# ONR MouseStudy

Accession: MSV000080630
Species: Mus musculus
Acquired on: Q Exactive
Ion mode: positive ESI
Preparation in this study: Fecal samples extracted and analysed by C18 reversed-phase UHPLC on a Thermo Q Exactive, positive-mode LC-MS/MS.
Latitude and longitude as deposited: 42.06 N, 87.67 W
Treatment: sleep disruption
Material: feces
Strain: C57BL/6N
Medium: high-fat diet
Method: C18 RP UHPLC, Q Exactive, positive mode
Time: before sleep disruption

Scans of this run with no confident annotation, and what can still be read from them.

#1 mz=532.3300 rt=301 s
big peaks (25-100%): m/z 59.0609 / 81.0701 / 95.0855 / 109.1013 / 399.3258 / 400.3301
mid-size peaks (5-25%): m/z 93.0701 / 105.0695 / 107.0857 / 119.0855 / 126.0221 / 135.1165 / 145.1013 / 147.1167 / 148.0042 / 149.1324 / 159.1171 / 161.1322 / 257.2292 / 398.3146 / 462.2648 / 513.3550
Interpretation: Fragments with one fitting formula: 159.1171 C12H15+, 149.1324 C11H17+, 147.1167 C11H15+, 145.1013 C11H13+, 119.0855 C9H11+, 109.1013 C8H13+, 107.0857 C8H11+, 95.0855 C7H11+, 93.0701 C7H9+, 81.0701 C6H9+, 59.0609 C2H7N2+.

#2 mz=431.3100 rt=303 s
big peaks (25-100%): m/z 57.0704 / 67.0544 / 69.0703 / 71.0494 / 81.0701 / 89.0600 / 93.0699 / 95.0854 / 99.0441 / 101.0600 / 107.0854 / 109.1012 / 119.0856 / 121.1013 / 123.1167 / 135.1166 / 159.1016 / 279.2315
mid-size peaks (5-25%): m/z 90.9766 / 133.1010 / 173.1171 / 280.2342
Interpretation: Ion C22H43N2O6+, likely [M+H]+ of C22H42N2O6; structure open. This scan alone may not settle the call.
Structure candidates for C22H42N2O6 [M+H]+, most likely first: N-3-hydroxy-13-methyl-hexadecanoyl glycyl-serine, CC(C)CCCCCCCCCCCC(O)CC(=O)NCC(=O)NC(CO)C(=O)O, p=0.11 | CCCCCCCCCCCCCCC(O)CC(=O)NCC(=O)NC(CO)C(=O)O (in silico), p=0.03 | CCCC(C)CCCCCCCCCC(O)CC(=O)NCC(=O)NC(CO)C(=O)O, p=0.03 | not listed, p=0.83
Assigned peaks: 57.0704 C4H9+ | 67.0544 C5H7+ | 69.0703 C5H9+ | 71.0494 C4H7O+ | 81.0701 C6H9+ | 93.0699 C7H9+ | 95.0854 C7H11+ | 99.0441 C5H7O2+ | 101.0600 C5H9O2+ | 107.0854 C8H11+ | 109.1012 C8H13+ | 119.0856 C9H11+ | 121.1013 C9H13+ | 123.1167 C9H15+ | 133.1010 C10H13+ | 135.1166 C10H15+ | 159.1016 C8H15O3+ | 173.1171 C9H17O3+ | 279.2315 C18H31O2+ loss of C4H12N2O4

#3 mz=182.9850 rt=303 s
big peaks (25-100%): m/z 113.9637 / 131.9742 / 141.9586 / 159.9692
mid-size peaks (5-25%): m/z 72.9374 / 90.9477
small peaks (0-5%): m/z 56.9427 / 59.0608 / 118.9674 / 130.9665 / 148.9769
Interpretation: Reads as inorganic or metal-containing ion.

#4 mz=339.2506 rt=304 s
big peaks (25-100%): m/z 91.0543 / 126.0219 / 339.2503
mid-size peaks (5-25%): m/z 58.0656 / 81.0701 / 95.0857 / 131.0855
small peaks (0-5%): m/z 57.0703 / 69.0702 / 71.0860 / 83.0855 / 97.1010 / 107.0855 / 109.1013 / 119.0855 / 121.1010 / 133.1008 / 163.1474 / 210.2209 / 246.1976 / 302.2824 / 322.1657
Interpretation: Ion formula probably C18H36NaO4+.
Assigned peaks: 57.0703 C4H9+ | 69.0702 C5H9+ | 71.0860 C5H11+ | 81.0701 C6H9+ | 83.0855 C6H11+ | 91.0543 C7H7+ | 95.0857 C7H11+ | 97.1010 C7H13+ | 107.0855 C8H11+ | 109.1013 C8H13+ | 119.0855 C9H11+ | 121.1010 C9H13+ | 131.0855 C10H11+ | 133.1008 C10H13+ | 163.1474 C12H19+ loss of C6H17NaO4 | 339.2503 precursor

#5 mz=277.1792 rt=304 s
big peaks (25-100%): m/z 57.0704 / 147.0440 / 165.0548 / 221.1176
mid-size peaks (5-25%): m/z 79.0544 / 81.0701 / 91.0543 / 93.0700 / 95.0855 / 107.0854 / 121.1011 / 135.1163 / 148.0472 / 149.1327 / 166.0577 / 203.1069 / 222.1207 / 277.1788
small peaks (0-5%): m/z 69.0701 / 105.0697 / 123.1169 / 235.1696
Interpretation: Tentatively 3,5-Di-tert-butyl-4-hydroxycinnamic acid, (E)-, CC(C)(C)c1cc(C=CC(=O)O)cc(C(C)(C)C)c1O (C17H24O3, [M+H]+).
Structure candidates for C17H24O3 [M+H]+, most likely first: 3,5-Di-tert-butyl-4-hydroxycinnamic acid, (E)-, CC(C)(C)c1cc(C=CC(=O)O)cc(C(C)(C)C)c1O, p=0.63 | 3-(3,5-ditert-butyl-2-hydroxyphenyl)prop-2-enoic acid, CC(C)(C)c1cc(C=CC(=O)O)c(O)c(C(C)(C)C)c1, p=0.04 | 6,8-ditert-butyl-2-hydroxy-2,3-dihydrochromen-4-one, CC(C)(C)c1cc2c(c(C(C)(C)C)c1)OC(O)CC2=O, p=0.03 | not listed, p=0.30
Assigned peaks: 57.0704 C4H9+ | 79.0544 C6H7+ loss of C11H18O3 | 81.0701 C6H9+ loss of C11H16O3 | 91.0543 C7H7+ loss of C10H18O3 | 93.0700 C7H9+ loss of C10H16O3 | 95.0855 C7H11+ loss of C10H14O3 | 107.0854 C8H11+ loss of C9H14O3 | 121.1011 C9H13+ loss of C8H12O3 | 135.1163 C10H15+ loss of C7H10O3 | 147.0440 C9H7O2+ loss of C8H18O | 149.1327 C11H17+ loss of C6H8O3 | 165.0548 C9H9O3+ loss of C8H16 | 203.1069 C13H15O2+ loss of C4H10O | 221.1176 C13H17O3+ loss of C4H8 | 277.1788 precursor

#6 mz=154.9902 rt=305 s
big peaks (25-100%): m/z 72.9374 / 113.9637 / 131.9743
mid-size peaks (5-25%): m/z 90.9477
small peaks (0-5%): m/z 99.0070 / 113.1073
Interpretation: Reads as inorganic or metal-containing ion.

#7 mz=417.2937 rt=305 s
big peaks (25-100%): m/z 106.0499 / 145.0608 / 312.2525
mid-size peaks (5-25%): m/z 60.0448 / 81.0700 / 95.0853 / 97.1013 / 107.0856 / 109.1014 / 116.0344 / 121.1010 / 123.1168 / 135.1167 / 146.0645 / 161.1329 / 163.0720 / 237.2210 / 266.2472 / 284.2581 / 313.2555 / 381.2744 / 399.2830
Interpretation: Ion C21H41N2O6+, likely [M+H]+ of C21H40N2O6; structure open. This scan alone may not settle the call.
Structure candidates for C21H40N2O6 [M+H]+, most likely first: CCCCCCCCCCCCCC(O)CC(=O)NCC(=O)NC(CO)C(=O)O (in silico), p=0.12 | CC(C)CCCCCCCCCCC(O)CC(=O)NCC(=O)NC(CO)C(=O)O (in silico), p=0.05 | not listed, p=0.83
Assigned peaks: 60.0448 C2H6NO+ | 81.0700 C6H9+ | 95.0853 C7H11+ | 97.1013 C7H13+ | 106.0499 C3H8NO3+ | 107.0856 C8H11+ | 109.1014 C8H13+ | 116.0344 C4H6NO3+ | 121.1010 C9H13+ | 123.1168 C9H15+ | 135.1167 C10H15+ | 145.0608 C5H9N2O3+ | 161.1329 C12H17+ | 163.0720 C5H11N2O4+ | 237.2210 C16H29O+ loss of C5H12N2O5 | 266.2472 C17H32NO+ loss of C4H9NO5 | 284.2581 C17H34NO2+ loss of C4H7NO4 | 312.2525 C18H34NO3+ loss of C3H7NO3 | 381.2744 C21H37N2O4+ loss of 2 H2O | 399.2830 C21H39N2O5+ loss of H2O

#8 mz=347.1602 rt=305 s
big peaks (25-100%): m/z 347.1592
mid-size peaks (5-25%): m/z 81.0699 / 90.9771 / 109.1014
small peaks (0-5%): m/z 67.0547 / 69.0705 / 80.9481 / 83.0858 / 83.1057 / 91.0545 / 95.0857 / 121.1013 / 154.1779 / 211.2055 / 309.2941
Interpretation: Fragments with one fitting formula: 121.1013 C9H13+, 109.1014 C8H13+, 95.0857 C7H11+, 91.0545 C7H7+, 83.0858 C6H11+, 81.0699 C6H9+, 69.0705 C5H9+, 67.0547 C5H7+.

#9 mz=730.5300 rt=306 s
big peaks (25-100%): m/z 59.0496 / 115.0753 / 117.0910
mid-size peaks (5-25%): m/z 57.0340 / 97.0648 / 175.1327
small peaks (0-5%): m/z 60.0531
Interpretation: Ion formula probably C36H76NO13+.
Structure candidates for C36H72O13 [M+NH4]+, most likely first: CC(O)COC(C)COC(C)COC(C)COC(C)COC(C)COC(C)COC(C)COC(C)COC(C)COC(C)COCC1CO1 (in silico), p=0.12 | not listed, p=0.88
Assigned peaks: 57.0340 C3H5O+ | 59.0496 C3H7O+ | 97.0648 C6H9O+ | 115.0753 C6H11O2+ | 117.0910 C6H13O2+ | 175.1327 C9H19O3+

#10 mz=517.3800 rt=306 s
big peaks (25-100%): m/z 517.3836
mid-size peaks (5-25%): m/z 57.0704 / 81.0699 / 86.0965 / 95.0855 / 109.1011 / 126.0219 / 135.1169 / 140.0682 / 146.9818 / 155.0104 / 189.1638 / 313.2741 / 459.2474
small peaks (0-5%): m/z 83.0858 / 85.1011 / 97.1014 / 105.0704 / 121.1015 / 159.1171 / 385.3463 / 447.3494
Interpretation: Fragments with one fitting formula: 159.1171 C12H15+, 135.1169 C10H15+, 121.1015 C9H13+, 109.1011 C8H13+, 105.0704 C8H9+, 97.1014 C7H13+, 95.0855 C7H11+, 86.0965 C5H12N+, 85.1011 C6H13+, 83.0858 C6H11+, 81.0699 C6H9+, 57.0704 C4H9+.

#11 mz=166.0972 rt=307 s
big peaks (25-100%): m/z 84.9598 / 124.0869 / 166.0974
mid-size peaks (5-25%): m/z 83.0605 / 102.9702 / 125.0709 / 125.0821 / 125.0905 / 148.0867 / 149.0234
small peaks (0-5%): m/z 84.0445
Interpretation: Ion C8H12N3O+, likely [M+H]+ of C8H11N3O; structure open.
Structure candidates for C8H11N3O [M+H]+, most likely first: N-(2,4-diaminophenyl)acetamide, CC(=O)Nc1ccc(N)cc1N, p=0.08 | CC(=O)Nc1cnc(C)nc1C (in silico), p=0.05 | N-(2,5-dimethylpyrimidin-4-yl)acetamide, CC(=O)Nc1nc(C)ncc1C (in silico), p=0.03 | not listed, p=0.84
Assigned peaks: 83.0605 C4H7N2+ loss of C4H5NO | 124.0869 C6H10N3+ loss of C2H2O | 125.0709 C6H9N2O+ loss of C2H3N | 148.0867 C8H10N3+ loss of H2O | 166.0974 precursor

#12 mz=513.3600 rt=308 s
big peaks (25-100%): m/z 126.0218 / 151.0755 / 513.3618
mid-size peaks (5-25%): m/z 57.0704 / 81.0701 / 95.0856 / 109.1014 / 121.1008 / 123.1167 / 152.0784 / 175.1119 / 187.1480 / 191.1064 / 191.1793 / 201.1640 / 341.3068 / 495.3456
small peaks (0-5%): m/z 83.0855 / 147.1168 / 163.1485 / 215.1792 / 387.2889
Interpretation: Fragments with one fitting formula: 163.1485 C12H19+, 147.1168 C11H15+, 123.1167 C9H15+, 109.1014 C8H13+, 95.0856 C7H11+, 83.0855 C6H11+, 81.0701 C6H9+, 57.0704 C4H9+.

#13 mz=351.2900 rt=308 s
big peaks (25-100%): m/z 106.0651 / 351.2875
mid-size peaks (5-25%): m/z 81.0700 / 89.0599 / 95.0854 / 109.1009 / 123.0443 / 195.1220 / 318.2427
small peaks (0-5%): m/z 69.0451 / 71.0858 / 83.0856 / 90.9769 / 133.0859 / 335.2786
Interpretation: Fragments with one fitting formula: 109.1009 C8H13+, 106.0651 C7H8N+, 95.0854 C7H11+, 89.0599 C4H9O2+, 81.0700 C6H9+.

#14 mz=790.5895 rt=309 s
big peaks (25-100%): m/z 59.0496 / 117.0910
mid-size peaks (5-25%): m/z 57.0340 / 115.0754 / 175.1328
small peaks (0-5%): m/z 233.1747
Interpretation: [M+NH4]+ of C39H80O14, probably CC(O)COC(C)COC(C)COC(C)COC(C)COC(C)COC(C)COC(C)COC(C)COC(C)COC(C)COC(C)COC(C)CO. Class: Organooxygen compounds.
Structure candidates for C39H80O14 [M+NH4]+, most likely first: CC(O)COC(C)COC(C)COC(C)COC(C)COC(C)COC(C)COC(C)COC(C)COC(C)COC(C)COC(C)COC(C)CO, p=0.77 | not listed, p=0.23
Assigned peaks: 57.0340 C3H5O+ | 59.0496 C3H7O+ | 115.0754 C6H11O2+ | 117.0910 C6H13O2+ | 175.1328 C9H19O3+ | 233.1747 C12H25O4+

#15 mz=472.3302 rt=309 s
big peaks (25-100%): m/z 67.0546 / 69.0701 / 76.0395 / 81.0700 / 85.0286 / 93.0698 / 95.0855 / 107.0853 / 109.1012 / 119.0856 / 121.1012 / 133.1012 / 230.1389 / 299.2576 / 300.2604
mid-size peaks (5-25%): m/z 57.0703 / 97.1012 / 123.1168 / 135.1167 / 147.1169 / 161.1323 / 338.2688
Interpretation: Ion formula probably C25H46NO7+. This spectrum alone may not be enough to confirm it.
Assigned peaks: 57.0703 C4H9+ | 67.0546 C5H7+ | 69.0701 C5H9+ | 81.0700 C6H9+ | 85.0286 C4H5O2+ | 93.0698 C7H9+ | 95.0855 C7H11+ | 97.1012 C7H13+ | 107.0853 C8H11+ | 109.1012 C8H13+ | 119.0856 C9H11+ | 121.1012 C9H13+ | 123.1168 C9H15+ | 133.1012 C10H13+ | 135.1167 C10H15+ | 147.1169 C11H15+ | 161.1323 C12H17+ | 230.1389 C11H20NO4+ | 299.2576 C18H35O3+ loss of C7H11NO4 | 338.2688 C20H36NO3+ loss of C5H10O4
